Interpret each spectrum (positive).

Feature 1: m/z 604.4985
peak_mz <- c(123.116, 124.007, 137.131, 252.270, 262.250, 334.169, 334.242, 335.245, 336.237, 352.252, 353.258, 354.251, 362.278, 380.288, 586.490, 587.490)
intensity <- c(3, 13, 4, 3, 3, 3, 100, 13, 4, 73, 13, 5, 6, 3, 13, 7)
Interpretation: Likely formula C34H69NO5S ([M+H]+, ion C34H70NO5S+). Class: Fatty Acyls. Estimated probability 0.85. tR 8.4 min.
Assigned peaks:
- 124.007 C2H6NO3S+
- 137.131 C10H17+
- 334.242 C17H36NO3S+
- 352.252 C17H38NO4S+
Candidates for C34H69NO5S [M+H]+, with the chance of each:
- 2-(heptadecanoylamino)-3-hydroxyheptadecane-1-sulfonic acid, CCCCCCCCCCCCCCCCC(=O)NC(CS(=O)(=O)O)C(O)CCCCCCCCCCCCCC 18%
- other 82%

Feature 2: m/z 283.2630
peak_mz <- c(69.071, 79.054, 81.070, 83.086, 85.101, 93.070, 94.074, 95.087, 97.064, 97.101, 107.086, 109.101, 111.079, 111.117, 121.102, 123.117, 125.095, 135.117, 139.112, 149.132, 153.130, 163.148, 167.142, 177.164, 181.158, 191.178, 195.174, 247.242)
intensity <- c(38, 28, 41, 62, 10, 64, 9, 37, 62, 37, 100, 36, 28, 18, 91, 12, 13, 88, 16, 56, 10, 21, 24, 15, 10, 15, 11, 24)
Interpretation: Likely formula C18H34O2 ([M+H]+, ion C18H35O2+). Class: Fatty Acyls. Estimated probability 0.86. tR 7.0 min.
Assigned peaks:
- 79.054 C6H7+
- 81.070 C6H9+
- 83.086 C6H11+
- 85.101 C6H13+
- 93.070 C7H9+
- 97.064 C6H9O+
- 97.101 C7H13+
- 107.086 C8H11+
- 109.101 C8H13+
- 111.117 C8H15+
- 121.102 C9H13+
- 123.117 C9H15+
- 125.095 C8H13O+
- 135.117 C10H15+
- 139.112 C9H15O+
- 149.132 C11H17+
- 167.142 C11H19O+
- 181.158 C12H21O+
- 195.174 C13H23O+ (C5H12O lost)
- 247.242 C18H31+ (2 H2O lost)

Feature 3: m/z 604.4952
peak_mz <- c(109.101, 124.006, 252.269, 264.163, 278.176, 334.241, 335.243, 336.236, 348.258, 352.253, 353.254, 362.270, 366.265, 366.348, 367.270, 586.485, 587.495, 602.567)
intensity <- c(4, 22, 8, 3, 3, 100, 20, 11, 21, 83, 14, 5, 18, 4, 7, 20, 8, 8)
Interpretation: Likely formula C34H69NO5S ([M+H]+, ion C34H70NO5S+). Class: Fatty Acyls. Estimated probability 0.85. tR 8.9 min.
Assigned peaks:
- 124.006 C2H6NO3S+
- 252.269 C17H34N+
- 334.241 C17H36NO3S+
- 352.253 C17H38NO4S+
- 362.270 C19H40NO3S+
- 366.265 C18H40NO4S+
- 586.485 C34H68NO4S+ (H2O lost)
Candidates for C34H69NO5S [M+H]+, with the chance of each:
- 2-(heptadecanoylamino)-3-hydroxyheptadecane-1-sulfonic acid, CCCCCCCCCCCCCCCCC(=O)NC(CS(=O)(=O)O)C(O)CCCCCCCCCCCCCC 18%
- other 82%

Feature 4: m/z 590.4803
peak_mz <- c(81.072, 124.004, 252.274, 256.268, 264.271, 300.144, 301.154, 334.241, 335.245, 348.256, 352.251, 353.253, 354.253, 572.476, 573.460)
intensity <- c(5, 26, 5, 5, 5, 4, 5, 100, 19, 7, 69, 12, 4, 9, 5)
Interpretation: Likely formula C33H67NO5S ([M+H]+, ion C33H68NO5S+). Class: Fatty Acyls. This scan alone may not settle the call. Estimated probability 0.91. tR 7.2 min.
Assigned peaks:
- 334.241 C17H36NO3S+
- 348.256 C18H38NO3S+
- 352.251 C17H38NO4S+
Candidates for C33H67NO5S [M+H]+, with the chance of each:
- 2-(hexadecanoylamino)-3-hydroxyheptadecane-1-sulfonic acid, CCCCCCCCCCCCCCCC(=O)NC(CS(=O)(=O)O)C(O)CCCCCCCCCCCCCC 17%
- other 83%

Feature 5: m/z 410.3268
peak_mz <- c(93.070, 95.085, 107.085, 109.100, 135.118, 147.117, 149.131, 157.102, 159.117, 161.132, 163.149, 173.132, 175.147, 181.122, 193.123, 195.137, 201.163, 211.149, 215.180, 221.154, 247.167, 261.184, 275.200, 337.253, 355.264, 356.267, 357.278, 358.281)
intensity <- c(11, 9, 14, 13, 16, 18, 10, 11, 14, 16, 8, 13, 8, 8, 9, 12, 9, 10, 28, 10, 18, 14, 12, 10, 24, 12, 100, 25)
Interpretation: Likely formula C24H40O4 ([M+NH4]+, ion C24H44NO4+). Class: Steroids and steroid derivatives. Estimated probability 0.80. tR 6.0 min.
Assigned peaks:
- 93.070 C7H9+
- 95.085 C7H11+
- 107.085 C8H11+
- 109.100 C8H13+
- 147.117 C11H15+
- 159.117 C12H15+
- 161.132 C12H17+
- 163.149 C12H19+
- 173.132 C13H17+
- 175.147 C13H19+
- 181.122 C11H17O2+
- 195.137 C12H19O2+
- 201.163 C15H21+
- 215.180 C16H23+
- 221.154 C14H21O2+
- 357.278 C24H37O2+ (2 H2O + NH3 lost)
Candidates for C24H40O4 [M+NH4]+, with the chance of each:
- Hyodeoxycholic acid, CC(CCC(=O)O)C1CCC2C3CC(O)C4CC(O)CCC4(C)C3CCC12C 28%
- CC(CCC(=O)O)C1CCC2C3CCC4CC(O)CCC4(C)C3C(O)CC12C 4%
- Deoxycholic acid, CC(CCC(=O)O)C1CCC2C3CCC4CC(O)CCC4(C)C3CC(O)C12C 4%
- Avideoxycholic acid, CC(CCC(=O)O)C1C(O)CC2C3CCC4CC(O)CCC4(C)C3CCC21C 4%
- CC(CCC(=O)O)C1CCC2C3CCC4CC(O)CCC4(CO)C3CCC12C 3%
- other 57%

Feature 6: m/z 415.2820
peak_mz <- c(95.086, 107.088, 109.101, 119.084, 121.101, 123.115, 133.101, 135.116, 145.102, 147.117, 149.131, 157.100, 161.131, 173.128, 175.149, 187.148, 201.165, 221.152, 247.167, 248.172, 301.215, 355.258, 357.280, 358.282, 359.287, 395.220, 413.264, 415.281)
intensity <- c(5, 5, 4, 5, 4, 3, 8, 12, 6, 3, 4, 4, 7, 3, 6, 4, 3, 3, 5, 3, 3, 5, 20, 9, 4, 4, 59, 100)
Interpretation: Composition C24H40NaO4+; not identified further. tR 6.0 min.

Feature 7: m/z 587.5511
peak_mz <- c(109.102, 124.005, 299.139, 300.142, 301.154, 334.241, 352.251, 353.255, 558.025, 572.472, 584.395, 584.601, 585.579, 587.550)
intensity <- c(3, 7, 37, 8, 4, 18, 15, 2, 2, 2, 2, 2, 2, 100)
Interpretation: Composition C36H72N2NaO2+; not identified further. Another ion of the same compound would help confirm this. tR 9.3 min.

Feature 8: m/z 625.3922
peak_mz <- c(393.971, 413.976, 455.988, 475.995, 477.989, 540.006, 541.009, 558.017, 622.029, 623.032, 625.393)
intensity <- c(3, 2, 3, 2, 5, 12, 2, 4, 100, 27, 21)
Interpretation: Composition C32H58NaO10+; not identified further. Another ion of the same compound would help confirm this. Some main peaks are unassigned, so the spectrum may be mixed. tR 6.6 min.

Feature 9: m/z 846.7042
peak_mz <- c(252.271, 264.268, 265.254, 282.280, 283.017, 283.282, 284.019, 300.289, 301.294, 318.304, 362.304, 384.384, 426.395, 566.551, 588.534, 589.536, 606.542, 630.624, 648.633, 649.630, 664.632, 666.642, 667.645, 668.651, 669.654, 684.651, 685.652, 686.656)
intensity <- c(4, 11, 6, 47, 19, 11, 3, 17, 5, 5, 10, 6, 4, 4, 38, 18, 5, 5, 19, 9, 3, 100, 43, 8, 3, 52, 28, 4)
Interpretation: Composition C48H96NO10+; not identified further. Class: Sphingolipids. Estimated probability 0.99. tR 8.6 min.
Assigned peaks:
- 264.268 C18H34N+
- 265.254 C18H33O+
- 282.280 C18H36NO+
- 300.289 C18H38NO2+
- 362.304 C23H40NO2+
- 384.384 C24H50NO2+
- 566.551 C36H72NO3+
- 649.630 C46H81O+
- 684.651 C42H86NO5+

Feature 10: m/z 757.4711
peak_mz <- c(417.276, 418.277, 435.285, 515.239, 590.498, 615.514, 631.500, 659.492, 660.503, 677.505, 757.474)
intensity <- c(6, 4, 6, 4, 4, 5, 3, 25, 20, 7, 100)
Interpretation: Neutral losses: HPO3 to 677.505, H3PO4 to 659.492. tR 9.2 min.

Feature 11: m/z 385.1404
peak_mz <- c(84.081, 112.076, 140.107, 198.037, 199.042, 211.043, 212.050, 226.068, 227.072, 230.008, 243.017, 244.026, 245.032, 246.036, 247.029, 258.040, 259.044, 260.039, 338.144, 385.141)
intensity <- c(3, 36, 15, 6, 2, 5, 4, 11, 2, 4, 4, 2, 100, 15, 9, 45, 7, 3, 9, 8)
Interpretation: [M+H]+ of C21H24N2OS2; a weak lead is CSc1ccc2c(c1)N(CCC1CCCC(=O)N1C)c1ccccc1S2 or something close to it. Class: Benzothiazines. Estimated probability 0.52. tR 6.3 min.
Assigned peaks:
- 112.076 C6H10NO+
- 140.107 C8H14NO+
- 198.037 C12H8NS+
- 226.068 C14H12NS+
- 230.008 C12H8NS2+
- 245.032 C13H11NS2+•
- 258.040 C14H12NS2+
- 385.141 precursor
Candidates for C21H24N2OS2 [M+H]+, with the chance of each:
- CSc1ccc2c(c1)N(CCC1CCCC(=O)N1C)c1ccccc1S2 40%
- CSc1ccc2c(c1)N(CCC1CCCCN1C=O)c1ccccc1S2 12%
- other 48%

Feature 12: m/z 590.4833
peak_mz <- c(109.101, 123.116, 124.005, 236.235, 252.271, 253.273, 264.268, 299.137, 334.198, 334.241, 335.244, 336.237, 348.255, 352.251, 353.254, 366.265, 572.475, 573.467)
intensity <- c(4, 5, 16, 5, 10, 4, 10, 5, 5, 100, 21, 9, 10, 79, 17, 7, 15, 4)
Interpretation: Likely formula C33H67NO5S ([M+H]+, ion C33H68NO5S+). Class: Fatty Acyls. Estimated probability 0.95. tR 7.3 min.
Assigned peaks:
- 109.101 C8H13+
- 123.116 C9H15+
- 124.005 C2H6NO3S+
- 264.268 C18H34N+
- 334.241 C17H36NO3S+
- 348.255 C18H38NO3S+
- 352.251 C17H38NO4S+
Candidates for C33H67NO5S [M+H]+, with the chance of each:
- 2-(hexadecanoylamino)-3-hydroxyheptadecane-1-sulfonic acid, CCCCCCCCCCCCCCCC(=O)NC(CS(=O)(=O)O)C(O)CCCCCCCCCCCCCC 18%
- other 82%

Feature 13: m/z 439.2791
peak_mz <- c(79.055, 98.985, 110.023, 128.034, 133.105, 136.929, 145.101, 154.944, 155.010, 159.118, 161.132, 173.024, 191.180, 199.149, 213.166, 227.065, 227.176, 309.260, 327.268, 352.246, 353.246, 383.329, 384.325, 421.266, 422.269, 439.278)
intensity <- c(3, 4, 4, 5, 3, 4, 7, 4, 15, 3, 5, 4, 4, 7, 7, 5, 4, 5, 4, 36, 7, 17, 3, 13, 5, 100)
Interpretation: Likely formula C21H40N2O6 ([M+Na]+, ion C21H40N2NaO6+). Estimated probability 0.70. tR 6.2 min.
Assigned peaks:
- 79.055 C6H7+
- 110.023 C5H4NO2+
- 128.034 C5H6NO3+
- 145.101 C11H13+
- 161.132 C12H17+
- 191.180 C14H23+
- 199.149 C15H19+
- 352.246 C18H35NNaO4+ (C3H5NO2 lost)
- 421.266 C21H38N2NaO5+ (H2O lost)
- 439.278 precursor

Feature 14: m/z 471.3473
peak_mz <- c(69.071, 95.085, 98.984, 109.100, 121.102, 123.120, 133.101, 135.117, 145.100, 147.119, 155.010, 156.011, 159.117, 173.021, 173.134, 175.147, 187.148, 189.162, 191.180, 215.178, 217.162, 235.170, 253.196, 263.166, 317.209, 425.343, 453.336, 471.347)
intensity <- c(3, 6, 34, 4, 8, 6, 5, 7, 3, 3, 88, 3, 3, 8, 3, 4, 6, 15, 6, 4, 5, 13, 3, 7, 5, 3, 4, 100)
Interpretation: Fragments with one fitting formula: 133.101 C10H13+, 121.102 C9H13+, 95.085 C7H11+. tR 6.8 min.

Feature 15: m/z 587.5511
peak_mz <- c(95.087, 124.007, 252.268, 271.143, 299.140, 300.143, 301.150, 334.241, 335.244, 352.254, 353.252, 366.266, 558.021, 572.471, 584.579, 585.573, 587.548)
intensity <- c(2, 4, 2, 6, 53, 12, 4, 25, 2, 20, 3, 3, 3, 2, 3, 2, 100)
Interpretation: Composition C36H72N2NaO2+; not identified further. Another ion of the same compound would help confirm this. tR 9.3 min.

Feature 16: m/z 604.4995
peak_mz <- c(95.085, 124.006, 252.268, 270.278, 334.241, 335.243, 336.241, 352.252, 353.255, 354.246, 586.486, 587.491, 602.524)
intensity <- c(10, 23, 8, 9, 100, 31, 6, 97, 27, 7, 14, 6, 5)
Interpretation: Likely formula C34H69NO5S ([M+H]+, ion C34H70NO5S+). Class: Fatty Acyls. Estimated probability 0.86. tR 8.3 min.
Assigned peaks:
- 95.085 C7H11+
- 124.006 C2H6NO3S+
- 252.268 C17H34N+
- 270.278 C17H36NO+
- 334.241 C17H36NO3S+
- 352.252 C17H38NO4S+
- 586.486 C34H68NO4S+ (H2O lost)
Candidates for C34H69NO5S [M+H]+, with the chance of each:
- 2-(heptadecanoylamino)-3-hydroxyheptadecane-1-sulfonic acid, CCCCCCCCCCCCCCCCC(=O)NC(CS(=O)(=O)O)C(O)CCCCCCCCCCCCCC 18%
- other 82%

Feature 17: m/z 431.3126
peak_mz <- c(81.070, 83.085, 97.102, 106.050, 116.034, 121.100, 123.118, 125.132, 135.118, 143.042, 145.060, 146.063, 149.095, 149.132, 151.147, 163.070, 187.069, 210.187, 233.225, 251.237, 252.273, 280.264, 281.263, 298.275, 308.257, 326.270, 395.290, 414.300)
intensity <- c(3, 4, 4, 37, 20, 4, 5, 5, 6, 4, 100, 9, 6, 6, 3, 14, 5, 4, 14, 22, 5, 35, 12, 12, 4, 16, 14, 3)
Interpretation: [M+H]+ of C22H42N2O6; a weak lead is N-3-hydroxy-13-methyl-hexadecanoyl glycyl-serine, CC(C)CCCCCCCCCCCC(O)CC(=O)NCC(=O)NC(CO)C(=O)O or something close to it. Class: Carboxylic acids and derivatives. Estimated probability 0.64. tR 6.4 min.
Assigned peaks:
- 83.085 C6H11+
- 106.050 C3H8NO3+
- 116.034 C4H6NO3+
- 125.132 C9H17+
- 145.060 C5H9N2O3+
- 149.132 C11H17+
- 163.070 C5H11N2O4+
- 251.237 C17H31O+
- 280.264 C18H34NO+
- 298.275 C18H36NO2+
- 308.257 C19H34NO2+
- 326.270 C19H36NO3+
- 395.290 C22H39N2O4+ (2 H2O lost)
Candidates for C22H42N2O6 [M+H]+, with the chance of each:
- N-3-hydroxy-13-methyl-hexadecanoyl glycyl-serine, CC(C)CCCCCCCCCCCC(O)CC(=O)NCC(=O)NC(CO)C(=O)O 64%
- CCCCCCCCCCCCCCC(O)CC(=O)NCC(=O)NC(CO)C(=O)O (in silico) 4%
- other 32%

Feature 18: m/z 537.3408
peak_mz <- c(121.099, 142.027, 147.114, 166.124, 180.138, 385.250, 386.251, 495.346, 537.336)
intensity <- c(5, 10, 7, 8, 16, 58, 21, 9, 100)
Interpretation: Composition C28H50NaO8+; not identified further. Another ion of the same compound would help confirm this. tR 6.7 min.

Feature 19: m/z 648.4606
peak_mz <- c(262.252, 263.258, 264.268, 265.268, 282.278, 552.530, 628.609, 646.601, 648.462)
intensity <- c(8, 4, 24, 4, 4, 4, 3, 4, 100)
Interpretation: Formula candidates: C41H62NO5+ (50% of fragment height). tR 9.2 min.

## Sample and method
Source: Homo sapiens
MS platform: maXis
Preparation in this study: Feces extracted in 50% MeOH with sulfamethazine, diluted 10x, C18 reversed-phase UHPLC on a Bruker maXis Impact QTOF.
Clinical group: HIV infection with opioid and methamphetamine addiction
Method: C18 RP-UHPLC, Bruker maXis Impact
Treatment: with buffer
Extract: 50% methanol
Material: feces
Data set: SEED - HNRC MIBI HIV fecal samples 04042019
